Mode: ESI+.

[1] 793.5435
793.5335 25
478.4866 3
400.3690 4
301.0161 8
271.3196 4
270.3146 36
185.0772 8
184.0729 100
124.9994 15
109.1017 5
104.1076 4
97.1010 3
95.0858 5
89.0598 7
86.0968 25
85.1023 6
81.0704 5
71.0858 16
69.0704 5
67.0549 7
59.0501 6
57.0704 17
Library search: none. No confident formula. Low-mass fragments fit 109.1017 C8H13+, 89.0598 C4H9O2+, 86.0968 C5H12N+, 81.0704 C6H9+, 71.0858 C5H11+, 67.0549 C5H7+, 57.0704 C4H9+.

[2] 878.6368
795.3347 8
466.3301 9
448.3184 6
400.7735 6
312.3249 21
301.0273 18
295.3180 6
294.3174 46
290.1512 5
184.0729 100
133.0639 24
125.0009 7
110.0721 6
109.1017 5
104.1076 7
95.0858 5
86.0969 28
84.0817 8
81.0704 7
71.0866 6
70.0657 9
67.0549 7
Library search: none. No confident formula. Low-mass fragments fit 109.1017 C8H13+, 104.1076 C5H14NO+, 95.0858 C7H11+, 86.0969 C5H12N+, 81.0704 C6H9+, 70.0657 C4H8N+, 67.0549 C5H7+.

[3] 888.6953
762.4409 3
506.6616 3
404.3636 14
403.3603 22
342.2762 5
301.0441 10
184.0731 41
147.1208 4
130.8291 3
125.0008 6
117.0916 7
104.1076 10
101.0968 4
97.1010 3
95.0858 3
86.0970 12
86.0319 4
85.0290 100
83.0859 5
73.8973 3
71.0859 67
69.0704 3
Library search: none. No confident formula. Low-mass fragments fit 117.0916 C6H13O2+, 104.1076 C5H14NO+, 86.0970 C5H12N+, 85.0290 C4H5O2+, 71.0859 C5H11+.

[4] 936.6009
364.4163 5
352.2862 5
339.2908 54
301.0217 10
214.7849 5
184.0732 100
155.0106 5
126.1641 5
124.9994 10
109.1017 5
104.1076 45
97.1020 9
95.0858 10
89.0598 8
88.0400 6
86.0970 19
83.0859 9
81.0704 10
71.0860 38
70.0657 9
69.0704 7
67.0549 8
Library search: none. No confident formula. Low-mass fragments fit 104.1076 C5H14NO+, 97.1020 C7H13+, 95.0858 C7H11+, 89.0598 C4H9O2+, 88.0400 C3H6NO2+, 86.0970 C5H12N+, 83.0859 C6H11+, 81.0704 C6H9+, 71.0860 C5H11+, 70.0657 C4H8N+, 69.0704 C5H9+, 67.0549 C5H7+. Commonly read as 104.1076 (choline), though other structures fit.

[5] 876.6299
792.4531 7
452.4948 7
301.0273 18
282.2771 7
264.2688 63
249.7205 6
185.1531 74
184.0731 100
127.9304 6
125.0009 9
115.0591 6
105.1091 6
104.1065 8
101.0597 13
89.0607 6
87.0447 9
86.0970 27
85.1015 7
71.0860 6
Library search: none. No confident formula. Low-mass fragments fit 104.1065 C5H14NO+, 101.0597 C5H9O2+, 87.0447 C4H7O2+, 86.0970 C5H12N+, 85.1015 C6H13+, 71.0860 C5H11+.

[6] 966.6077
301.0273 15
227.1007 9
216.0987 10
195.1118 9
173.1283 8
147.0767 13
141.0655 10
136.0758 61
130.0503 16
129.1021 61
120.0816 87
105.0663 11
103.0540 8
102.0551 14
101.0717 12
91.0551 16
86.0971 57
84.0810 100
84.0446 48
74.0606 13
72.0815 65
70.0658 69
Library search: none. No confident formula. Low-mass fragments fit 147.0767 C5H11N2O3+, 141.0655 C6H9N2O2+, 136.0758 C8H10NO+, 130.0503 C5H8NO3+, 105.0663 C3H9N2O2+, 103.0540 C8H7+, 102.0551 C4H8NO2+, 101.0717 C4H9N2O+, 91.0551 C7H7+, 86.0971 C5H12N+, 84.0810 C5H10N+, 84.0446 C4H6NO+, 74.0606 C3H8NO+, 72.0815 C4H10N+, 70.0658 C4H8N+. Commonly read as 136.0758 (tyrosine immonium), 91.0551 (benzyl or tropylium), 86.0971 (leucine or isoleucine immonium), though other structures fit.

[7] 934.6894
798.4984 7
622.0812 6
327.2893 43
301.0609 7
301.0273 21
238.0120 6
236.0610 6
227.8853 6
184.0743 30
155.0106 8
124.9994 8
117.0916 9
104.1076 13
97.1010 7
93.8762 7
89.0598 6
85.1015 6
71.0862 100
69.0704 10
C54H97NO9P+; most likely C54H96NO9P as [M+H]+. No structure assigned.
Peak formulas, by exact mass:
- 69.0704 C5H9+
- 71.0862 C5H11+
- 85.1015 C6H13+
- 97.1010 C7H13+
- 104.1076 C5H14NO+
- 117.0916 C6H13O2+
- 124.9994 C2H6O4P+
- 155.0106 C3H8O5P+
- 184.0743 C5H15NO4P+
- 238.0120 C6H9NO7P+
- 327.2893 C20H39O3+

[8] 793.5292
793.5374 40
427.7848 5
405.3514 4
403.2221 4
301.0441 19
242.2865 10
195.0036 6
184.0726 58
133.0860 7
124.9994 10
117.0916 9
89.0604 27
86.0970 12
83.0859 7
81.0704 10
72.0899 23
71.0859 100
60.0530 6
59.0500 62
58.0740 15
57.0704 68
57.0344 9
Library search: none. No confident formula. Low-mass fragments fit 133.0860 C6H13O3+, 117.0916 C6H13O2+, 89.0604 C4H9O2+, 86.0970 C5H12N+, 83.0859 C6H11+, 81.0704 C6H9+, 71.0859 C5H11+, 57.0704 C4H9+. Commonly read as 89.0604 (polyethylene glycol unit), though other structures fit.

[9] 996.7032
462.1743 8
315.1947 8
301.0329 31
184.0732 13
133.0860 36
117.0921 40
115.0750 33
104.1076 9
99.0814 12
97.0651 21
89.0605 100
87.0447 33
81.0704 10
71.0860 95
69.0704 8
Ion formula probably C48H102NO19+.
Peak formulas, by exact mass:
- 69.0704 C5H9+
- 71.0860 C5H11+
- 81.0704 C6H9+
- 87.0447 C4H7O2+
- 89.0605 C4H9O2+
- 97.0651 C6H9O+
- 99.0814 C6H11O+
- 115.0750 C6H11O2+
- 117.0921 C6H13O2+
- 133.0860 C6H13O3+
- 184.0732 C9H12O4+•
- 315.1947 C20H27O3+
Candidates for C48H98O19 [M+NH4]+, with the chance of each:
- CCCCCCCCCCCCOCCOCCOCCOCCOCCOCCOCCOCCOCCOCCOCCOCCOCCOCCOCCOCCOCCOCCO, p=16%
- not listed, p=84%

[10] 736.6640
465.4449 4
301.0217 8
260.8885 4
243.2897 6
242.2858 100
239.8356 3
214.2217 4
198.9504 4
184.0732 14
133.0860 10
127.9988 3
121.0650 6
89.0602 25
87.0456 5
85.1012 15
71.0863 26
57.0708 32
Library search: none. No confident formula. Low-mass fragments fit 133.0860 C6H13O3+, 121.0650 C8H9O+, 89.0602 C4H9O2+, 85.1012 C6H13+, 71.0863 C5H11+. Commonly read as 89.0602 (polyethylene glycol unit), though other structures fit.

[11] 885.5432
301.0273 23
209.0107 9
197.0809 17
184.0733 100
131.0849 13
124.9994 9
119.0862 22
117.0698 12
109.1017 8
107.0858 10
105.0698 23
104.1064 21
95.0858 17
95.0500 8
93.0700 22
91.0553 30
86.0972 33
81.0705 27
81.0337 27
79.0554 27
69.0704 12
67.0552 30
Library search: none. No confident formula. Low-mass fragments fit 131.0849 C10H11+, 119.0862 C9H11+, 117.0698 C9H9+, 109.1017 C8H13+, 107.0858 C8H11+, 105.0698 C8H9+, 104.1064 C5H14NO+, 95.0858 C7H11+, 95.0500 C6H7O+, 93.0700 C7H9+, 86.0972 C5H12N+, 81.0705 C6H9+, 81.0337 C5H5O+, 69.0704 C5H9+. Commonly read as 104.1064 (choline), though other structures fit.

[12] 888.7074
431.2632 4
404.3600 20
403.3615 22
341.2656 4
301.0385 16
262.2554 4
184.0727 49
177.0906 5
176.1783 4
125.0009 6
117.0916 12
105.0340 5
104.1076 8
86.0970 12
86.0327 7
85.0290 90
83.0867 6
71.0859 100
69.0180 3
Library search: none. No confident formula. Low-mass fragments fit 117.0916 C6H13O2+, 104.1076 C5H14NO+, 86.0970 C5H12N+, 85.0290 C4H5O2+, 71.0859 C5H11+.

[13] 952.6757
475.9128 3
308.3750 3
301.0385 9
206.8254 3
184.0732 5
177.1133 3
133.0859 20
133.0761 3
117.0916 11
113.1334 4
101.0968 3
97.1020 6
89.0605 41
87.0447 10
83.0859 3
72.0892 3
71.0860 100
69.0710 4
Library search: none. No confident formula. Low-mass fragments fit 117.0916 C6H13O2+, 97.1020 C7H13+, 89.0605 C4H9O2+, 87.0447 C4H7O2+, 71.0860 C5H11+. Commonly read as 89.0605 (polyethylene glycol unit), though other structures fit.

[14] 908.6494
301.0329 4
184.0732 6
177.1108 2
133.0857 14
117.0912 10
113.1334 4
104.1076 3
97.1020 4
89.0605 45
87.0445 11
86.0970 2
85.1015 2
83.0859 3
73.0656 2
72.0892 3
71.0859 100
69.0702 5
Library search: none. No confident formula. Low-mass fragments fit 117.0912 C6H13O2+, 89.0605 C4H9O2+, 87.0445 C4H7O2+, 71.0859 C5H11+. Commonly read as 89.0605 (polyethylene glycol unit), though other structures fit.

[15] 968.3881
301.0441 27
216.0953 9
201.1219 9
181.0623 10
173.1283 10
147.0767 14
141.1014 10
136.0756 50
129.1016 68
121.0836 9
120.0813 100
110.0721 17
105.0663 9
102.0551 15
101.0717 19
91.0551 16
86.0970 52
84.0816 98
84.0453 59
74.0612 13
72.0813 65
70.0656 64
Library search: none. No confident formula. Low-mass fragments fit 147.0767 C5H11N2O3+, 105.0663 C3H9N2O2+, 102.0551 C4H8NO2+, 101.0717 C4H9N2O+, 91.0551 C7H7+, 86.0970 C5H12N+, 72.0813 C4H10N+, 70.0656 C4H8N+. Commonly read as 91.0551 (benzyl or tropylium), 86.0970 (leucine or isoleucine immonium), 70.0656 (proline immonium), though other structures fit.

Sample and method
Species named by the depositors: Rattus norvegicus
Mass spectrometer: Thermo Q Exactive HF-X Orbitrap
Method: positive ion mode, reversed phase HSS T3
This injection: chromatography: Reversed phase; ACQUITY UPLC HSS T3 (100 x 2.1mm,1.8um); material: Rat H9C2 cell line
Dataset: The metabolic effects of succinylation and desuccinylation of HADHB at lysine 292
